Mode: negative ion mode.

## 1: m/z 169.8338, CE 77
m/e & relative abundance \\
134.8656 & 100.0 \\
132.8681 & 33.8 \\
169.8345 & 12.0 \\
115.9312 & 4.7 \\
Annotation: Reads as inorganic or metal-containing ion. This scan alone may not settle the call. Eluted at 0.6 min.

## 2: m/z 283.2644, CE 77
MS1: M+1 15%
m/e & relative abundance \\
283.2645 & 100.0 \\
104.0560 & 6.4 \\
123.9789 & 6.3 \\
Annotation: The ion is C18H35O2-. This scan alone may not settle the call. Eluted at 0.6 min.

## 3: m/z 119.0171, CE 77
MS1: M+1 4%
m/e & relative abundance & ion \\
119.0172 & 100.0 & precursor \\
76.9702 & 65.7 & CHO2S- (loss of C3H6) \\
60.9754 & 15.2 & CHOS- (loss of C3H6O) \\
59.9674 & 11.9 &  \\
101.0065 & 9.3 & C4H5OS- (loss of H2O) \\
94.9808 & 4.0 &  \\
92.0256 & 3.1 &  \\
Annotation: Best ion formula, uncertain: C4H7O2S-. Class: Sulfonyls. Eluted at 0.6 min.

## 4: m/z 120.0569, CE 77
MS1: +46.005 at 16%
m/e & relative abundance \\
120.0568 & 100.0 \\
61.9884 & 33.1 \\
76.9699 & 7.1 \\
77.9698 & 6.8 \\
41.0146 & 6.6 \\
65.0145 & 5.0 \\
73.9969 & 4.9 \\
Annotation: The ion is C6H6N3-. This scan alone may not settle the call. Eluted at 0.6 min.

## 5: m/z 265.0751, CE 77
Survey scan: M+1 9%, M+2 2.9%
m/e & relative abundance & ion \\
59.0139 & 100.0 & C2H3O2- \\
96.9603 & 38.1 & HO4S- \\
182.2184 & 6.5 &  \\
181.8761 & 6.5 &  \\
Annotation: Best ion formula, uncertain: C10H17O6S-. Eluted at 0.6 min.

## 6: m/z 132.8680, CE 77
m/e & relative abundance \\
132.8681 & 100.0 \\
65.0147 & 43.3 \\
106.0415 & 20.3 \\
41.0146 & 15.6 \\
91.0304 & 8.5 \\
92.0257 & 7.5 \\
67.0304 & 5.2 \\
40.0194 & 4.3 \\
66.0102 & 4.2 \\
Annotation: No annotation. The spectrum may be mixed. Eluted at 0.6 min.

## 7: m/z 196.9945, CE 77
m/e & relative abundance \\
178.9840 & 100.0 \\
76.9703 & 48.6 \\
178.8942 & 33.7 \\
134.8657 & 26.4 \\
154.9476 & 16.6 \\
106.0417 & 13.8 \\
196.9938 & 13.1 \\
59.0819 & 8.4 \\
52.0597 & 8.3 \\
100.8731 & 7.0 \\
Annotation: Reads as inorganic or metal-containing ion. The spectrum may be mixed. Eluted at 0.6 min.

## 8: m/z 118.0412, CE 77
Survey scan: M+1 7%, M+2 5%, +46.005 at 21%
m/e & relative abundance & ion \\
118.0416 & 100.0 & precursor \\
100.9263 & 57.0 &  \\
65.0145 & 55.6 & C3HN2- (loss of C3H3N) \\
91.0306 & 47.3 & C5H3N2- (loss of HCN) \\
64.0197 & 35.5 & C4H2N- (loss of C2H2N2) \\
Annotation: Likely formula C6H5N3 ([M-H]-, ion C6H4N3-). Eluted at 0.6 min.
Structure candidates for C6H5N3 [M-H]-, most likely first: 1H-imidazo[4,5-b]pyridine, c1cnc2nc[nH]c2c1, p=10% | none of these, p=90%

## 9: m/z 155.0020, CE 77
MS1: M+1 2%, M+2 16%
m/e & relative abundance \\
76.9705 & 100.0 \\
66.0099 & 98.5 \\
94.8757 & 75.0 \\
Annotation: Best ion formula, uncertain: C3H7O5S-. Eluted at 0.6 min.

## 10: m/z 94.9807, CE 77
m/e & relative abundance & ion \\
76.9702 & 100.0 & CHO2S- (loss of H2O) \\
94.9808 & 39.3 & precursor \\
68.0146 & 3.3 &  \\
Annotation: Likely formula CH4O3S ([M-H]-, ion CH3O3S-). This scan alone may not settle the call. Eluted at 0.6 min.
Structure candidates for CH4O3S [M-H]-, most likely first: Methanesulfonic acid, CS(=O)(=O)O, p=29% | C=S(=O)(O)O, p=5% | hydroxymethanesulfinic acid, O=S(O)CO, p=3% | none of these, p=63%

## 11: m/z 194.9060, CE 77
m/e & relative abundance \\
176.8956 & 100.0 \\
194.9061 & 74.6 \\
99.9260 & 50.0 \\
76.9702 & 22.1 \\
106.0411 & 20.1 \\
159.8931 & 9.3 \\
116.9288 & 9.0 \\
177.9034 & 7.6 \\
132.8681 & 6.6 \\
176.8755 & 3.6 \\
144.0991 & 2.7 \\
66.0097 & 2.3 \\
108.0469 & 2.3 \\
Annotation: Reads as inorganic or metal-containing ion. Eluted at 0.6 min.

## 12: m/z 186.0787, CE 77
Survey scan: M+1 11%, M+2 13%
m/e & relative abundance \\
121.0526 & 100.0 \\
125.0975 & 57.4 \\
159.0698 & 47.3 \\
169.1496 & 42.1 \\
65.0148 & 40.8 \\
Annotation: The ion is C9H8N5-. This scan alone may not settle the call. Some main peaks are unassigned, so the spectrum may be mixed. Eluted at 0.6 min.

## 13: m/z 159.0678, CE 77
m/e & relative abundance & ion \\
65.0147 & 100.0 & C3HN2- (loss of C5H6N2) \\
116.9288 & 74.7 &  \\
132.0571 & 62.2 & C7H6N3- (loss of HCN) \\
159.0681 & 54.2 & precursor \\
123.9020 & 48.4 &  \\
41.0146 & 34.6 &  \\
57.0356 & 31.5 &  \\
114.9498 & 30.8 &  \\
118.0417 & 27.9 & C6H4N3- (loss of C2H3N) \\
Annotation: The ion is C8H7N4-. This scan alone may not settle the call. The spectrum may be mixed. Eluted at 0.6 min.

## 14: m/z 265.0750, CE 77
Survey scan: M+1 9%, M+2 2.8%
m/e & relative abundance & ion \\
59.0139 & 100.0 & C2H3O2- \\
96.9606 & 23.8 & HO4S- \\
85.0294 & 7.4 & C4H5O2- \\
79.9574 & 7.3 &  \\
62.9196 & 5.8 &  \\
100.8656 & 5.4 &  \\
256.8220 & 5.3 &  \\
50.9909 & 5.3 & H3OS- \\
58.9009 & 5.2 &  \\
Annotation: Best ion formula, uncertain: C10H17O6S-. This scan alone may not settle the call. Eluted at 0.6 min.

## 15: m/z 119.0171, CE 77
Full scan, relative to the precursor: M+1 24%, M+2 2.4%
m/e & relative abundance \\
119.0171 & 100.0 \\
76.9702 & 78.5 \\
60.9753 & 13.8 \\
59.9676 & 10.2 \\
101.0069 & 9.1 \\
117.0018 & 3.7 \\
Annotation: Mass differences fit H2O to 101.0069, C3H6 to 76.9702. Eluted at 0.6 min.

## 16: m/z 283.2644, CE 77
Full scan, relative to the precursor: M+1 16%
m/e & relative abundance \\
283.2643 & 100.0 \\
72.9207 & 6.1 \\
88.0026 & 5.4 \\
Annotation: The ion is C18H35O2-. This scan alone may not settle the call. Eluted at 0.6 min.

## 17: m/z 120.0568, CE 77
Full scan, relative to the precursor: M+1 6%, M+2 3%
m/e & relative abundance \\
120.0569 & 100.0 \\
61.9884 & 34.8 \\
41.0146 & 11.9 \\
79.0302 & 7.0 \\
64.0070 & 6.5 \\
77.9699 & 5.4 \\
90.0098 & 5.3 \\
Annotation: The ion is C6H6N3-. Eluted at 0.6 min.

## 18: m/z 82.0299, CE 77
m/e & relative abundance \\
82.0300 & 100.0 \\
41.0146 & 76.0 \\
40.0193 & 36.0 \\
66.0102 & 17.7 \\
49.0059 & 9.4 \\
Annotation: The ion is C4H4NO-. May be an in-source fragment. The spectrum may be mixed. Eluted at 0.6 min.

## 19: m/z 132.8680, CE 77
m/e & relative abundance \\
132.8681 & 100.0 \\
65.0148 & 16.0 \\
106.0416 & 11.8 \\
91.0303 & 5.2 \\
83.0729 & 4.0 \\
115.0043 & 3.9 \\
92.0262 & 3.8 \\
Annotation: Unassigned. The spectrum may be mixed. Eluted at 0.6 min.

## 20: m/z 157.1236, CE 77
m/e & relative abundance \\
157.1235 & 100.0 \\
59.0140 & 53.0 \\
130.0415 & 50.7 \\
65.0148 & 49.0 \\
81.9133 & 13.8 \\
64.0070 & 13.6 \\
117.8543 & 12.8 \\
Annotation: Likely formula C9H18O2 ([M-H]-, ion C9H17O2-). The spectrum may be mixed. Eluted at 0.6 min.

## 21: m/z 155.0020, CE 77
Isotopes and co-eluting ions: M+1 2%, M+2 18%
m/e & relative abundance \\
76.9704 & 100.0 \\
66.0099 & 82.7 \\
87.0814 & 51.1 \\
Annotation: Best ion formula, uncertain: C3H7O5S-. Eluted at 0.7 min.

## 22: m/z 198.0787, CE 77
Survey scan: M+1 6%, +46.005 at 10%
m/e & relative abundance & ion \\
171.0684 & 100.0 & C9H7N4- (loss of HCN) \\
179.9850 & 85.7 &  \\
157.0527 & 56.3 & C8H5N4- (loss of C2H3N) \\
112.9716 & 39.3 &  \\
Annotation: Likely formula C10H9N5 ([M-H]-, ion C10H8N5-). This scan alone may not settle the call. Eluted at 0.7 min.
Structure candidates for C10H9N5 [M-H]-, most likely first: C1=CN(c2ncnc3[nH]ccc23)C=CN1 (in silico), p=7% | N-(1H-imidazol-2-yl)-3H-benzimidazol-5-amine, c1c[nH]c(Nc2ccc3nc[nH]c3c2)n1, p=3% | none of these, p=90%

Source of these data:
Organism: Escherichia coli
MS platform: Thermo Orbitrap Exploris 240
This injection: dose: 4x MIC; time: 2 h; material: bacterial cell pellet; strain: clinical isolate
Data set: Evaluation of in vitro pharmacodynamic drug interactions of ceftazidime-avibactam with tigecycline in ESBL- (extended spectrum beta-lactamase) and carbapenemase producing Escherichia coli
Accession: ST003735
